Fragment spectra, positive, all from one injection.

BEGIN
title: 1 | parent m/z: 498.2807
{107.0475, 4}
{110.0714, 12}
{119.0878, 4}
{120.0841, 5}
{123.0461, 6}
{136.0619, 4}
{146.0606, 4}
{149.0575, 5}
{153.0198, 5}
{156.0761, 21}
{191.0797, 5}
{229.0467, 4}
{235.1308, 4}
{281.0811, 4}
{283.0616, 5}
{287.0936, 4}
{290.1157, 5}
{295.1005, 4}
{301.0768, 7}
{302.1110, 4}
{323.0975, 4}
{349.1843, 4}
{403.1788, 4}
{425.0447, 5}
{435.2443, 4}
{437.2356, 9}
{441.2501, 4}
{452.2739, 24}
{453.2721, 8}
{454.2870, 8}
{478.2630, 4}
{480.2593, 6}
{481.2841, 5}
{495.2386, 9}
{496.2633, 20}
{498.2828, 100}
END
Small ions: 110.0714 C5H8N3+. Possible markers: 110.0714 (histidine immonium). No confident formula. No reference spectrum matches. It comes off at 3.2 min.

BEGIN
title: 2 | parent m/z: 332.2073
{83.0514, 2}
{84.0834, 2}
{91.0573, 4}
{95.0874, 4}
{100.0765, 7} "C5H10NO+"
{101.0607, 9} "C5H9O2+"
{105.0704, 2}
{107.0495, 3}
{109.1023, 8} "C8H13+"
{112.0767, 4}
{119.0876, 3}
{130.0860, 3}
{137.0973, 18} "C9H13O+ (loss of C7H17NO5)"
{138.0937, 4}
{140.1090, 2}
{142.0851, 5}
{149.0921, 2}
{151.1112, 2}
{154.1234, 5} "C9H16NO+ (loss of C7H14O5)"
{158.1180, 10} "C8H16NO2+ (loss of C8H14O4)"
{165.1001, 3}
{172.1341, 7} "C9H18NO2+ (loss of C7H12O4)"
{194.1539, 3}
{213.0397, 2}
{215.0690, 3}
{231.0571, 2}
{236.1657, 19} "C14H22NO2+ (loss of C2H8O4)"
{237.1675, 2}
{254.1759, 3}
{272.1864, 100} "C14H26NO4+ (loss of C2H4O2)"
{273.1889, 14}
{312.2182, 7}
{313.2262, 2}
{330.2062, 23}
{330.2267, 23}
{332.2073, 30} "C16H30NO6+ (precursor)"
END
Ion formula probably C16H30NO6+. Another ion of the same compound would help confirm this. It comes off at 3.1 min.

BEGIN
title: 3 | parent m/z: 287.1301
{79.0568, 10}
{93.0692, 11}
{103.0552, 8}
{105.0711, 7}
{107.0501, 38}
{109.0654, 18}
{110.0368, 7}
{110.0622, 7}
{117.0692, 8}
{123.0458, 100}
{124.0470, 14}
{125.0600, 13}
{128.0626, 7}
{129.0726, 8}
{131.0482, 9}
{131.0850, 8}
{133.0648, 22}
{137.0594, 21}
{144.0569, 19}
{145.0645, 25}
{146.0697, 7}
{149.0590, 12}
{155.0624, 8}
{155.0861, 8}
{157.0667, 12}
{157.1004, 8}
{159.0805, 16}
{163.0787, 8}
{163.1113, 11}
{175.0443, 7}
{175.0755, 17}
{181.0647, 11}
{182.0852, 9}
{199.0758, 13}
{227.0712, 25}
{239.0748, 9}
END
Small ions: 155.0861 C12H11+, 107.0501 C7H7O+, 105.0711 C8H9+, 103.0552 C8H7+. No confident formula. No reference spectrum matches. It comes off at 3.5 min.

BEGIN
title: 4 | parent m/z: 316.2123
{70.0668, 5}
{84.0822, 71} "C5H10N+"
{95.0872, 7}
{100.0734, 6}
{101.0605, 18} "C5H9O2+"
{107.0508, 6} "C7H7O+"
{112.0760, 52} "C6H10NO+"
{113.0800, 12}
{119.0873, 6}
{121.0296, 5} "C7H5O2+ (loss of C9H25NO3)"
{121.1007, 6}
{123.0441, 20} "C7H7O2+ (loss of C9H23NO3)"
{126.0929, 6} "C7H12NO+ (loss of C9H18O4)"
{130.0861, 100} "C6H12NO2+ (loss of C10H18O3)"
{131.0829, 5}
{132.0815, 7} "C9H10N+ (loss of C7H20O5)"
{133.0654, 9} "C9H9O+ (loss of C7H21NO4)"
{137.0233, 6} "C7H5O3+ (loss of C9H25NO2)"
{137.0629, 7}
{147.0448, 9} "C9H7O2+ (loss of C7H23NO3)"
{147.1167, 8}
{156.0840, 8}
{159.0924, 11}
{161.0584, 9}
{163.1131, 6} "C11H15O+ (loss of C5H15NO4)"
{166.0872, 5} "C9H12NO2+ (loss of C7H18O3)"
{175.0759, 9}
{177.0587, 6}
{182.1561, 7} "C11H20NO+ (loss of C5H10O4)"
{183.0774, 5}
{212.1650, 6} "C12H22NO2+ (loss of C4H8O3)"
{251.0715, 5}
{273.1615, 7}
{300.2168, 17}
{314.1850, 5}
{316.2125, 15} "C16H30NO5+ (precursor)"
END
Ion formula probably C16H30NO5+. It comes off at 3.2 min.

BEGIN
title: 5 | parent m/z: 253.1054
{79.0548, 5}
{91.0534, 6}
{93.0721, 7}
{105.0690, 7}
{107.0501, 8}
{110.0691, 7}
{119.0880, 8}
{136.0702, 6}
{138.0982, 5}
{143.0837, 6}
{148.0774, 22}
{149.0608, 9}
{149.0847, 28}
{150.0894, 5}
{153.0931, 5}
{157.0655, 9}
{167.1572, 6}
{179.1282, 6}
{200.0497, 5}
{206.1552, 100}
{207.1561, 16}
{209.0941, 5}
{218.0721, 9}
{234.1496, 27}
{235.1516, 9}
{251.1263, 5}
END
Small ions: 79.0548 C6H7+. No confident formula. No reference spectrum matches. It comes off at 3.4 min.

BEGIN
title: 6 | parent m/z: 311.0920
{107.0496, 13} "C7H7O+"
{119.0506, 3}
{121.0286, 4} "C7H5O2+ (loss of C11H10O3)"
{145.0660, 8} "C10H9O+ (loss of C8H6O4)"
{147.0466, 3}
{173.0605, 2}
{191.0874, 8} "C15H11+ (loss of C3H4O5)"
{194.0727, 2}
{195.0790, 2}
{207.0806, 3}
{209.0969, 4} "C15H13O+ (loss of C3H2O4)"
{210.0692, 2}
{211.0764, 7} "C14H11O2+ (loss of C4H4O3)"
{218.0745, 3}
{219.0813, 19} "C16H11O+ (loss of C2H4O4)"
{220.0853, 4}
{221.0961, 4}
{223.0766, 3}
{229.0760, 3}
{231.0810, 4} "C17H11O+ (loss of CH4O4)"
{235.0769, 4}
{237.0915, 15} "C16H13O2+ (loss of C2H2O3)"
{238.0953, 3}
{247.0760, 100} "C17H11O2+ (loss of CH2O2 + H2O)"
{248.0802, 17}
{249.0880, 5}
{253.0869, 3}
{263.0708, 4}
{265.0865, 12} "C17H13O3+ (loss of CH2O2)"
{266.0880, 3}
{267.1013, 3}
{275.0706, 6} "C18H11O3+ (loss of 2 H2O)"
{277.0875, 4}
{293.0819, 2}
{311.0939, 5} "C18H15O5+ (precursor)"
END
Ion C18H15O5+, likely [M+H]+ of C18H14O5; structure open. It comes off at 3.5 min.

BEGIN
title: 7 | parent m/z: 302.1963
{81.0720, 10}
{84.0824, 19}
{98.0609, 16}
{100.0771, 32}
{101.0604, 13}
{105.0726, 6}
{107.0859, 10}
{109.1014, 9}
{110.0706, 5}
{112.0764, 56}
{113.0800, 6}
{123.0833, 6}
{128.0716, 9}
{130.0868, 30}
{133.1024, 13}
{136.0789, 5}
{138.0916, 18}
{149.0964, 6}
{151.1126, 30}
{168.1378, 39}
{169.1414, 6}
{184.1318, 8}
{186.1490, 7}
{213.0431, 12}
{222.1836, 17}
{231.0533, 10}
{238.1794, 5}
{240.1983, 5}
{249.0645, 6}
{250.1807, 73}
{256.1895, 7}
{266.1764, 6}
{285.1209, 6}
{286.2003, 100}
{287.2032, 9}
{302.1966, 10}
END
Ion formula probably C15H28NO5+. It comes off at 3.0 min.

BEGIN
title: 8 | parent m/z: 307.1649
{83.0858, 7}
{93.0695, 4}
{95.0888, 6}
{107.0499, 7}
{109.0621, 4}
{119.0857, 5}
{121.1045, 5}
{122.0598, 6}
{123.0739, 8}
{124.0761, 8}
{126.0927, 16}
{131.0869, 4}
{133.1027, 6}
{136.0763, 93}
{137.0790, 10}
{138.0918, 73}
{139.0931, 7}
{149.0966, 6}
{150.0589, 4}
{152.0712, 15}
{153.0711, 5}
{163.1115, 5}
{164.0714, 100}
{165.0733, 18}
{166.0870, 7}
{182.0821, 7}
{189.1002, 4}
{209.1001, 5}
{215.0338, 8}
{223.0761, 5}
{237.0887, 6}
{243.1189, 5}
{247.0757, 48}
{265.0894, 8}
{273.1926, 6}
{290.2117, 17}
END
Small ions: 133.1027 C10H13+, 126.0927 C7H12NO+, 107.0499 C7H7O+, 83.0858 C6H11+. No confident formula. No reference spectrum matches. It comes off at 3.5 min.

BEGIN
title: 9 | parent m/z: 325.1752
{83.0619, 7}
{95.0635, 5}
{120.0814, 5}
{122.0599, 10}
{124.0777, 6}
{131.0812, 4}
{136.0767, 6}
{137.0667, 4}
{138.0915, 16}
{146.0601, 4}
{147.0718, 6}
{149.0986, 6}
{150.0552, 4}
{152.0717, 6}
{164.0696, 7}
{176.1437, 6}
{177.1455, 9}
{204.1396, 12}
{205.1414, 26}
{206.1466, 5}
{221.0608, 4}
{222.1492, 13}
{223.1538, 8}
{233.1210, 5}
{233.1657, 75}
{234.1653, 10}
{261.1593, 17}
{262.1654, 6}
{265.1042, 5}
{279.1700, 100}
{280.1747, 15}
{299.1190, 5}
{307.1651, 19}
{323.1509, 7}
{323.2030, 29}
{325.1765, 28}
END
Mass differences fit H2O to 307.1651, CH2O2 to 279.1700, CH2O2 + H2O to 261.1593. Small ions: 152.0717 C8H10NO2+, 136.0767 C8H10NO+, 120.0814 C8H10N+. No confident formula. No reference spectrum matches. It comes off at 3.2 min.

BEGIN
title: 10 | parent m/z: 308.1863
{84.0818, 6} "C5H10N+"
{93.0586, 6}
{95.0892, 7}
{101.0626, 16}
{106.0666, 8} "C7H8N+"
{109.0794, 4}
{120.0816, 9} "C8H10N+ (loss of C9H16O4)"
{121.1023, 5} "C9H13+ (loss of C8H13NO4)"
{135.0878, 5}
{136.0565, 5}
{137.0606, 5} "C8H9O2+ (loss of C9H17NO2)"
{138.0905, 5}
{148.1150, 5}
{152.0702, 4}
{162.1063, 5}
{162.1284, 9} "C11H16N+ (loss of C6H10O4)"
{163.0390, 5} "C9H7O3+ (loss of C8H19NO)"
{163.0758, 6} "C10H11O2+ (loss of C7H15NO2)"
{163.1242, 5}
{168.0789, 7}
{186.0499, 4}
{190.1241, 100} "C12H16NO+ (loss of C5H10O3)"
{191.1269, 17}
{192.0551, 5}
{206.0816, 5} "C11H12NO3+ (loss of C6H14O)"
{207.0830, 9}
{208.0912, 4}
{208.1344, 54} "C12H18NO2+ (loss of C5H8O2)"
{209.1352, 6}
{220.1349, 5} "C13H18NO2+ (loss of C4H8O2)"
{235.0735, 6}
{262.1497, 6}
{263.0716, 15}
{264.0745, 6}
{306.1995, 7}
{308.1861, 86} "C17H26NO4+ (precursor)"
END
Ion C17H26NO4+, likely [M+H]+ of C17H25NO4; structure open. It comes off at 3.0 min.

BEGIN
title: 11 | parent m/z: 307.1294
{97.0666, 5}
{124.0766, 5} "C7H10NO+ (loss of C8H9NO4)"
{140.0711, 6} "C7H10NO2+ (loss of C8H9NO3)"
{160.0751, 6}
{164.0738, 6}
{168.0660, 11} "C8H10NO3+ (loss of C7H9NO2)"
{178.0858, 40}
{184.0785, 7}
{186.0915, 5} "C12H12NO+ (loss of C3H7NO4)"
{188.0727, 10} "C11H10NO2+ (loss of C4H9NO3)"
{191.0821, 5} "C10H11N2O2+ (loss of C5H8O3)"
{199.0840, 6}
{201.1021, 7}
{202.0860, 25}
{205.0969, 15}
{206.0810, 8}
{216.1020, 8} "C13H14NO2+ (loss of C2H5NO3)"
{217.0979, 6} "C12H13N2O2+ (loss of C3H6O3)"
{219.1143, 15} "C12H15N2O2+ (loss of C3H4O3)"
{220.0972, 8} "C12H14NO3+ (loss of C3H5NO2)"
{226.0882, 7} "C14H12NO2+ (loss of CH7NO3)"
{228.1010, 5}
{229.0973, 20} "C13H13N2O2+ (loss of C2H6O3)"
{230.0834, 9} "C13H12NO3+ (loss of C2H7NO2)"
{243.1095, 11}
{244.0975, 17} "C14H14NO3+ (loss of CH5NO2)"
{247.1083, 37} "C13H15N2O3+ (loss of C2H4O2)"
{248.1096, 6}
{257.1130, 8}
{262.1186, 7}
{265.1193, 35} "C13H17N2O4+ (loss of C2H2O)"
{266.1211, 5}
{272.0912, 6}
{289.1182, 61}
{290.1232, 9}
{307.1288, 100} "C15H19N2O5+ (precursor)"
END
Composition C15H19N2O5+; not identified further. It comes off at 3.1 min.

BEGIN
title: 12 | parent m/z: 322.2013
{83.0507, 4}
{84.0806, 3}
{93.0586, 3}
{94.0650, 2}
{101.0604, 9} "C5H9O2+"
{106.0659, 7} "C7H8N+"
{122.0611, 5} "C7H8NO+"
{123.0647, 3}
{129.0684, 2}
{136.0771, 5} "C8H10NO+ (loss of C10H18O3)"
{138.0897, 5}
{143.0821, 2}
{148.0760, 3}
{164.0712, 7} "C9H10NO2+ (loss of C9H18O2)"
{176.1440, 25} "C12H18N+ (loss of C6H10O4)"
{177.1432, 2}
{186.1312, 2}
{204.1391, 100} "C13H18NO+ (loss of C5H10O3)"
{205.1407, 12}
{222.1494, 54} "C13H20NO2+ (loss of C5H8O2)"
{223.1525, 9}
{233.1624, 7}
{261.1616, 3}
{262.1414, 3}
{279.1710, 20}
{286.1793, 3}
{304.1847, 3}
{320.1845, 4}
{322.2021, 89} "C18H28NO4+ (precursor)"
END
Ion formula probably C18H28NO4+. It comes off at 3.2 min.
Possible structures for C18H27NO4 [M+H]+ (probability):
- CCCCCCC1=CC(=NOC(=O)CCCOC)C(C)=CC1=O (0.12)
- other (0.88)

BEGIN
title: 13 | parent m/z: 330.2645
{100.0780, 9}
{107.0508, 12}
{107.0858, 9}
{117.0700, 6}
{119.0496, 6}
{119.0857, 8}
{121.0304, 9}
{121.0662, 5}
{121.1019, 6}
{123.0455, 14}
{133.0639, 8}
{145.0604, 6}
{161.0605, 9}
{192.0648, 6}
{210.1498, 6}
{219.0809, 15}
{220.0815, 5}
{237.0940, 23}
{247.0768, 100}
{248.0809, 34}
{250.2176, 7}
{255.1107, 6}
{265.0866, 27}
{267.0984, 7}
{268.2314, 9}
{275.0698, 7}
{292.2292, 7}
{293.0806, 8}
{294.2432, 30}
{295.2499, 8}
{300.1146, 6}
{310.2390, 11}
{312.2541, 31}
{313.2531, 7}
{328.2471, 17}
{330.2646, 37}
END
Ion C18H36NO4+, likely [M+H]+ of C18H35NO4; structure open. Some main peaks are unassigned, so the spectrum may be mixed. It comes off at 3.5 min.

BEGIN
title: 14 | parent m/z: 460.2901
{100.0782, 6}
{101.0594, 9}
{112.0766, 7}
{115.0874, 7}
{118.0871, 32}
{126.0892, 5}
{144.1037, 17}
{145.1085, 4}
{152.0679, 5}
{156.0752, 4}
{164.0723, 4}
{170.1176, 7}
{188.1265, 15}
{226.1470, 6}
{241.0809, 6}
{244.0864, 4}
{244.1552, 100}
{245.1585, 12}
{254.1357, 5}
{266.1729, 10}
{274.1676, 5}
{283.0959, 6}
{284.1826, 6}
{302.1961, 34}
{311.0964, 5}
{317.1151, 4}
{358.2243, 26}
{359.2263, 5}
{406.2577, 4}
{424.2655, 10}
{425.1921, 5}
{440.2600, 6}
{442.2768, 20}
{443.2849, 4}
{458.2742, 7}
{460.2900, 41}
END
Small ions: 144.1037 C7H14NO2+, 118.0871 C5H12NO2+, 115.0874 C5H11N2O+, 112.0766 C6H10NO+. No confident formula. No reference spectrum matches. It comes off at 3.4 min.

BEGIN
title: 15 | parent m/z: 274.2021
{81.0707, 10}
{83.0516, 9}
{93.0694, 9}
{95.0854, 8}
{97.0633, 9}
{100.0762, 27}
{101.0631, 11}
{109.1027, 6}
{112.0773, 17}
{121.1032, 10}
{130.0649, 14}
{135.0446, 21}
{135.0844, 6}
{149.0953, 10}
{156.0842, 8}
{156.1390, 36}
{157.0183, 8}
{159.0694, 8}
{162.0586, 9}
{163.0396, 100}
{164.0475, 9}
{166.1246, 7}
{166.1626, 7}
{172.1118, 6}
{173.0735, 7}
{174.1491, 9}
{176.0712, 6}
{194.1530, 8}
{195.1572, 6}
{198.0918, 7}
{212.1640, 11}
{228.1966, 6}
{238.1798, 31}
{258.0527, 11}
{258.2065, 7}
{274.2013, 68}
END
Ion C14H28NO4+, likely [M+H]+ of C14H27NO4; structure open. It comes off at 3.1 min.

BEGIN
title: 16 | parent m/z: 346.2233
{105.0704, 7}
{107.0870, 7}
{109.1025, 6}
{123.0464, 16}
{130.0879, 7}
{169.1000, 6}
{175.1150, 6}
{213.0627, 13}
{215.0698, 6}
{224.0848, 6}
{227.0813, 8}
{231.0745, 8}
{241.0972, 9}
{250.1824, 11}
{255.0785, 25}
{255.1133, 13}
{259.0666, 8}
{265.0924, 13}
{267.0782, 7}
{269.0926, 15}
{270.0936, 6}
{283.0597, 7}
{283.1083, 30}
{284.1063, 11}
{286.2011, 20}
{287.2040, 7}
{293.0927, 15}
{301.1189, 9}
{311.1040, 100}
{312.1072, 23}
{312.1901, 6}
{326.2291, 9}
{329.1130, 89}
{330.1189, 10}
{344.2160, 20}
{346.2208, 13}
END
Ion formula probably C17H32NO6+. A better scan would help confirm this. Some main peaks are unassigned, so the spectrum may be mixed. It comes off at 3.4 min.

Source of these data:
Organism or sample type: Ceratotherium simum simum
Mass spectrometer: maXis
Preparation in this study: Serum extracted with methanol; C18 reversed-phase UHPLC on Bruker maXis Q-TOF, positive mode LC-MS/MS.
Sample metadata: extract: methanol; material: serum
Title: SD Zoo - Rhino serum - 2020
Tags: Rhino, serum metabolome
Repository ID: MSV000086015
